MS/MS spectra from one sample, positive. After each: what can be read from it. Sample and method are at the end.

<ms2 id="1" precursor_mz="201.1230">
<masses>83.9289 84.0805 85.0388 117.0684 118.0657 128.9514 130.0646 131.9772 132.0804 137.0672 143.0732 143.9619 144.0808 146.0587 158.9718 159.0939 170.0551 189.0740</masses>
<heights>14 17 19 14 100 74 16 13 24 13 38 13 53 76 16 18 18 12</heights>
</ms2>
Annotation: Best ion formula, uncertain: C9H17N2O3+. Much of the strong signal is not assigned to this ion. Observed at 2.1 min.

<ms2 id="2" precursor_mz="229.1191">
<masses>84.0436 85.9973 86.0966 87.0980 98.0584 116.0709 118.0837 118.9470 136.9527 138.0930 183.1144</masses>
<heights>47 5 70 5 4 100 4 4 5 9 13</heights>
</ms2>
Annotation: The ion is C10H17N2O4+. Class: Carboxylic acids and derivatives. This scan alone may not settle the call. Confidence 0.97. Observed at 2.2 min.
Ranked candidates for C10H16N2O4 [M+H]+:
  3-(3,6-dioxo-5-propan-2-ylpiperazin-2-yl)propanoic acid, CC(C)C1NC(=O)C(CCC(=O)O)NC1=O, p=17%
  Pyroglutamylvaline, CC(C)C(NC(=O)C1CCC(=O)N1)C(=O)O, p=12%
  none of these, p=71%
Assigned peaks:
  84.0436: C4H6NO+
  86.0966: C5H12N+
  116.0709: C5H10NO2+

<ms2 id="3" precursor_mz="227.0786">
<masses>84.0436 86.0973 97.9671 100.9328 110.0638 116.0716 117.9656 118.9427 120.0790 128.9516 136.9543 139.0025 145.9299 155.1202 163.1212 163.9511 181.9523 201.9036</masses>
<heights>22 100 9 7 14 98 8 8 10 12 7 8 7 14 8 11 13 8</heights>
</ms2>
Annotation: Low-mass fragments fit 86.0973 C5H12N+, 84.0436 C4H6NO+. Commonly read as 86.0973 (leucine or isoleucine immonium), 84.0436 (glutamate or glutamine fragment), though other structures fit. Observed at 2.1 min.

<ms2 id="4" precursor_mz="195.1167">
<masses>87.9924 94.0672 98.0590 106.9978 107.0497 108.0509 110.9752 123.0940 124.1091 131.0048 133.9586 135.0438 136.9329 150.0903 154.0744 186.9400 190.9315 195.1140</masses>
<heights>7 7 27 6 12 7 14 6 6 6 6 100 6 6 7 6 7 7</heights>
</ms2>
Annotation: Unknown. Observed at 2.2 min.

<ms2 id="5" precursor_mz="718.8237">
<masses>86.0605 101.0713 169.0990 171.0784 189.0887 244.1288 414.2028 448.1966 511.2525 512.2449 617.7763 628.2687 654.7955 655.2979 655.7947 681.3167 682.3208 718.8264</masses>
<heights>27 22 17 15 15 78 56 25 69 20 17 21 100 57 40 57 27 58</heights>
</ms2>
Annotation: Low-mass fragments fit 101.0713 C4H9N2O+, 86.0605 C4H8NO+. Observed at 2.2 min.

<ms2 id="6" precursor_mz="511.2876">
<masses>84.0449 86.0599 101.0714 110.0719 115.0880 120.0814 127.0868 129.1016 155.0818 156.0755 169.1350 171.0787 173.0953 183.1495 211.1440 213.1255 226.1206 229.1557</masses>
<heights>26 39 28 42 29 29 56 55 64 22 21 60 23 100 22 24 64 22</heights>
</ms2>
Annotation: Best ion formula, uncertain: C23H39N6O7+. Confidence 0.55. Observed at 2.4 min.
Assigned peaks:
  84.0449: C4H6NO+
  86.0599: C4H8NO+
  101.0714: C4H9N2O+
  110.0719: C5H8N3+
  120.0814: C8H10N+
  127.0868: C6H11N2O+
  129.1016: C6H13N2O+
  155.0818: C7H11N2O2+
  171.0787: C10H9N3+•
  173.0953: C12H13O+
  183.1495: C10H19N2O+
  211.1440: C11H19N2O2+
  213.1255: C13H15N3+•
  229.1557: C11H21N2O3+

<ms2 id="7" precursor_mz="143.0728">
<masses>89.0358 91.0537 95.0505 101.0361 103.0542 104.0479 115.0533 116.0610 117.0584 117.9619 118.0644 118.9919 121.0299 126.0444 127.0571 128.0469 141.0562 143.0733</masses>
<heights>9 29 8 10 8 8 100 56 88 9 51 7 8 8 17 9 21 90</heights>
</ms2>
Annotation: Mass differences fit HCN to 116.0610. Low-mass fragments fit 115.0533 C9H7+, 103.0542 C8H7+. Observed at 2.1 min.

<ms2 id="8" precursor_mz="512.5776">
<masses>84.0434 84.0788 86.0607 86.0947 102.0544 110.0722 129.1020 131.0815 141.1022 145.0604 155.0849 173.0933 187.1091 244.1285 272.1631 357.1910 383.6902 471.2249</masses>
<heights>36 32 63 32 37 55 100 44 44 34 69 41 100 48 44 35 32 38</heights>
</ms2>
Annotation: Low-mass fragments fit 155.0849 C12H11+, 145.0604 C5H9N2O3+, 131.0815 C5H11N2O2+, 102.0544 C4H8NO2+, 86.0607 C4H8NO+, 84.0434 C4H6NO+. Commonly read as 84.0434 (glutamate or glutamine fragment), though other structures fit. Observed at 2.2 min.

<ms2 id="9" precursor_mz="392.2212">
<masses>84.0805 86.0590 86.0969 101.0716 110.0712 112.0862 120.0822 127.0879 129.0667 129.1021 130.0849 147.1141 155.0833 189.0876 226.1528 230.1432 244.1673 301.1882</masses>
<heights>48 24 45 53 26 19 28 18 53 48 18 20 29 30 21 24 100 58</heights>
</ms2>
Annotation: Low-mass fragments fit 112.0862 C5H10N3+, 101.0716 C4H9N2O+, 86.0969 C5H12N+, 86.0590 C4H8NO+, 84.0805 C5H10N+. Commonly read as 86.0969 (leucine or isoleucine immonium), 84.0805 (lysine or pipecolate immonium), though other structures fit. Observed at 2.3 min.

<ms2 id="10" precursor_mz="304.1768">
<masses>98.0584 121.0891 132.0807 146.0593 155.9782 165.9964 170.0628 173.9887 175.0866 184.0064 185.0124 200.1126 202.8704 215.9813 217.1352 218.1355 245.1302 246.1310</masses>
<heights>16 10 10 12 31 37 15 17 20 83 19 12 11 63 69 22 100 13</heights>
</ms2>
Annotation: Best ion formula, uncertain: C15H22N5O2+. This scan alone may not settle the call. Much of the strong signal is not assigned to this ion. Observed at 2.1 min.

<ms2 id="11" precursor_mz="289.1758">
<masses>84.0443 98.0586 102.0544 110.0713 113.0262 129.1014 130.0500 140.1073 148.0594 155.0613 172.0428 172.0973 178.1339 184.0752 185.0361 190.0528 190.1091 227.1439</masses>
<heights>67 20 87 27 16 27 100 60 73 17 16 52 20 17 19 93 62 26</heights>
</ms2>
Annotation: Ion C13H25N2O5+, likely [M+H]+ of C13H24N2O5; structure open. Class: Carboxylic acids and derivatives. Confidence 0.75. Observed at 2.5 min.
Assigned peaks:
  84.0443: C4H6NO+
  102.0544: C4H8NO2+
  129.1014: C6H13N2O+
  130.0500: C5H8NO3+
  140.1073: C8H14NO+
  148.0594: C5H10NO4+
  172.0973: C8H14NO3+
  190.1091: C11H14N2O+•

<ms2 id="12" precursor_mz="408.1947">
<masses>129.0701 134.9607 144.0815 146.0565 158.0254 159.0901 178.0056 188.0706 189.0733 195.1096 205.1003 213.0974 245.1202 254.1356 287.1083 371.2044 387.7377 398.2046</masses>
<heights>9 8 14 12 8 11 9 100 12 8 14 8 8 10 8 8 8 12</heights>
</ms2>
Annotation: Low-mass fragments fit 144.0815 C10H10N+, 129.0701 C10H9+. Observed at 2.1 min.

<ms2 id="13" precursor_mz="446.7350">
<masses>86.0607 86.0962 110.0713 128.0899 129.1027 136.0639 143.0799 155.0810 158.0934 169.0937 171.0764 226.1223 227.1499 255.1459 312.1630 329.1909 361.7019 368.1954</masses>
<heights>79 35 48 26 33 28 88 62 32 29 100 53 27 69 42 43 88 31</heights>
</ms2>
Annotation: Low-mass fragments fit 129.1027 C6H13N2O+, 86.0962 C5H12N+, 86.0607 C4H8NO+. Commonly read as 86.0962 (leucine or isoleucine immonium), though other structures fit. Observed at 2.2 min.

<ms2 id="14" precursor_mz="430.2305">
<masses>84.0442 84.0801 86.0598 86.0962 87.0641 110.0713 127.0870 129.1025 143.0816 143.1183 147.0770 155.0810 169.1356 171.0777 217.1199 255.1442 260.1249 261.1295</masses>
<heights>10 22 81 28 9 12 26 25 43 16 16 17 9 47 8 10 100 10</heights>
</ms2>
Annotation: Best ion formula, uncertain: C18H32N5O7+. Confidence 0.58. Observed at 2.3 min.
Assigned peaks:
  84.0442: C4H6NO+
  84.0801: C5H10N+
  86.0598: C4H8NO+
  86.0962: C5H12N+
  110.0713: C5H8N3+
  127.0870: C6H11N2O+
  129.1025: C6H13N2O+
  143.0816: C6H11N2O2+
  143.1183: C7H15N2O+
  147.0770: C5H11N2O3+
  155.0810: C7H11N2O2+
  260.1249: C10H18N3O5+

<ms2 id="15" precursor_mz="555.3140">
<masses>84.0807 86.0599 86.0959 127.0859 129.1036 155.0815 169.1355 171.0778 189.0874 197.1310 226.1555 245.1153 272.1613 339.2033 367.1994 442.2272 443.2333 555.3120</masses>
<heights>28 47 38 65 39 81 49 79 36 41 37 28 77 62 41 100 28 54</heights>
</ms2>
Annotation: Low-mass fragments fit 86.0959 C5H12N+, 86.0599 C4H8NO+, 84.0807 C5H10N+. Commonly read as 86.0959 (leucine or isoleucine immonium), 84.0807 (lysine or pipecolate immonium), though other structures fit. Observed at 2.4 min.

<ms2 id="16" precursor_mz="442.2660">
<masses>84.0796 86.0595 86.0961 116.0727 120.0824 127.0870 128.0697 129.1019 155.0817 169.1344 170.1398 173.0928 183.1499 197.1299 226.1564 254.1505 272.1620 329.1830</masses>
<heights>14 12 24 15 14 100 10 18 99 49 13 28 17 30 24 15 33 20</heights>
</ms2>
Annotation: Best ion formula, uncertain: C20H36N5O6+. Confidence 0.57. Observed at 2.4 min.
Ranked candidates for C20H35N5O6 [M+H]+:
  CC(C)CC(N)C(=O)N1CCCC1C(=O)NCC(=O)NC(C(=O)NCC(=O)O)C(C)C, p=9%
  CCC(C)C1NC(=O)C(C(C)O)NC(=O)CN(C)C(=O)C(C(C)C)NC(=O)CNC1=O (in silico), p=5%
  CC(C)CC(NC(=O)C1CCCN1C(=O)CN)C(=O)NCC(=O)NC(C(=O)O)C(C)C, p=5%
  none of these, p=81%
Assigned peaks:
  86.0595: C4H8NO+
  86.0961: C5H12N+
  127.0870: C6H11N2O+
  128.0697: C6H10NO2+
  129.1019: C6H13N2O+
  155.0817: C7H11N2O2+
  173.0928: C7H13N2O3+
  183.1499: C10H19N2O+
  254.1505: C12H20N3O3+

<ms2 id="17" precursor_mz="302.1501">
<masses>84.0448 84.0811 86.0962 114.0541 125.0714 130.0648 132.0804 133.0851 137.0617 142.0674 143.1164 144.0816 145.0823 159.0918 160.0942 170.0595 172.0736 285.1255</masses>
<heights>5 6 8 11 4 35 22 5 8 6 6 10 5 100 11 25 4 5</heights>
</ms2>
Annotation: Likely trp-pro, NC(Cc1c[nH]c2ccccc12)C(=O)N1CCCC1C(=O)O or a close isomer (C16H19N3O3, [M+H]+). Class: Carboxylic acids and derivatives. Confidence 0.81. Observed at 2.5 min.
Ranked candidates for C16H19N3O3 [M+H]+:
  trp-pro, NC(Cc1c[nH]c2ccccc12)C(=O)N1CCCC1C(=O)O, p=81%
  none of these, p=19%
Assigned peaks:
  84.0448: C4H6NO+
  84.0811: C5H10N+
  86.0962: C5H12N+
  114.0541: C5H8NO2+
  125.0714: C6H9N2O+
  130.0648: C9H8N+
  132.0804: C9H10N+
  144.0816: C10H10N+
  159.0918: C10H11N2+
  170.0595: C11H8NO+

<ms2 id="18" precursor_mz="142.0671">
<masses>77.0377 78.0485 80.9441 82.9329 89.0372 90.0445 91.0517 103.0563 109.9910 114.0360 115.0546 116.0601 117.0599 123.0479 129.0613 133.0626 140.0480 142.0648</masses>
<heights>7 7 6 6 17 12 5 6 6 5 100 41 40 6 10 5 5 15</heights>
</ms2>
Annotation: Low-mass fragments fit 115.0546 C9H7+. Observed at 2.1 min.

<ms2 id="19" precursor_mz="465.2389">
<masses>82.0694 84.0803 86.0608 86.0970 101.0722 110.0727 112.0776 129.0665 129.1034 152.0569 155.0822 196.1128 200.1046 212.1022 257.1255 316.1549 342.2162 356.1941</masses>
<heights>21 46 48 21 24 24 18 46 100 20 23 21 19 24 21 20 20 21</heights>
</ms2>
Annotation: Low-mass fragments fit 86.0970 C5H12N+, 86.0608 C4H8NO+, 84.0803 C5H10N+. Commonly read as 86.0970 (leucine or isoleucine immonium), 84.0803 (lysine or pipecolate immonium), though other structures fit. Observed at 2.2 min.

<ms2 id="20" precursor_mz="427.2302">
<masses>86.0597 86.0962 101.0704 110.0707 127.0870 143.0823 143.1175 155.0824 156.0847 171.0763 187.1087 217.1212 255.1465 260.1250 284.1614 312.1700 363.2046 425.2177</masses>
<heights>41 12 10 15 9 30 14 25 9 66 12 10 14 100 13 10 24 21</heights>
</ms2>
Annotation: Low-mass fragments fit 171.0763 C7H11N2O3+, 127.0870 C6H11N2O+, 110.0707 C5H8N3+, 101.0704 C4H9N2O+, 86.0962 C5H12N+, 86.0597 C4H8NO+. Commonly read as 110.0707 (histidine immonium), though other structures fit. Observed at 2.3 min.

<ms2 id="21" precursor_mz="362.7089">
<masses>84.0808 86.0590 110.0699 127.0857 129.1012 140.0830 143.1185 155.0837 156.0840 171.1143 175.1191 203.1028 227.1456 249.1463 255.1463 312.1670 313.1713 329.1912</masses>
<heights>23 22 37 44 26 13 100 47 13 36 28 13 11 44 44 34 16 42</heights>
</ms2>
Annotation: Low-mass fragments fit 143.1185 C7H15N2O+, 86.0590 C4H8NO+, 84.0808 C5H10N+. Commonly read as 84.0808 (lysine or pipecolate immonium), though other structures fit. Observed at 2.2 min.

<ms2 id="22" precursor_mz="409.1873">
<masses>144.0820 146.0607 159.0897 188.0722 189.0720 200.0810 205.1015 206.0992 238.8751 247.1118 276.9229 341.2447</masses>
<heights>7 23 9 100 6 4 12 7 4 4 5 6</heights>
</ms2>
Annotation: The ion is C22H25N4O4+. This scan alone may not settle the call. Observed at 2.1 min.

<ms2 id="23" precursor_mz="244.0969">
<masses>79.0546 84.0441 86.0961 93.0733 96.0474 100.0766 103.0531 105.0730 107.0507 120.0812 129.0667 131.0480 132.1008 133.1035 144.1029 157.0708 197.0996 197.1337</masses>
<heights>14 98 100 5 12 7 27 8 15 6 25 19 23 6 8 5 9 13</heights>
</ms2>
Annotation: Best ion formula, uncertain: C14H14NO3+. Observed at 2.5 min.

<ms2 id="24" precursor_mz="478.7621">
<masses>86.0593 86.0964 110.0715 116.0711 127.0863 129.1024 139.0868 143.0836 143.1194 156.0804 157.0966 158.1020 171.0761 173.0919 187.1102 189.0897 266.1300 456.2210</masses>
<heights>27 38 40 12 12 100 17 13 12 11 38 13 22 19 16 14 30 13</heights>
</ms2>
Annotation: Low-mass fragments fit 173.0919 C7H13N2O3+, 171.0761 C7H11N2O3+, 156.0804 C11H10N+, 139.0868 C7H11N2O+, 129.1024 C6H13N2O+, 116.0711 C5H10NO2+, 86.0964 C5H12N+, 86.0593 C4H8NO+. Commonly read as 86.0964 (leucine or isoleucine immonium), though other structures fit. Observed at 2.4 min.

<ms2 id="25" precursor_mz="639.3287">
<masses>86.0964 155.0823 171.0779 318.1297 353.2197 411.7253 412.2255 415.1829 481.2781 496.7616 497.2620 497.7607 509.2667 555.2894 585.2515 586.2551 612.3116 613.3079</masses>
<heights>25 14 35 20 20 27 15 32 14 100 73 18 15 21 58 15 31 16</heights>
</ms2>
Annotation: Low-mass fragments fit 86.0964 C5H12N+. Commonly read as 86.0964 (leucine or isoleucine immonium), though other structures fit. Observed at 2.4 min.

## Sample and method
Sample origin: Bifidobacterium longum
Instrument: maXis
Method: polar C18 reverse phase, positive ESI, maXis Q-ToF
Strain: Bifidobacterium longum subsp. longum 2_2B
Extract: methanol
Material: bacterial culture
Time: 72 h anaerobic incubation
Medium: fecal culture medium with bile salts
Data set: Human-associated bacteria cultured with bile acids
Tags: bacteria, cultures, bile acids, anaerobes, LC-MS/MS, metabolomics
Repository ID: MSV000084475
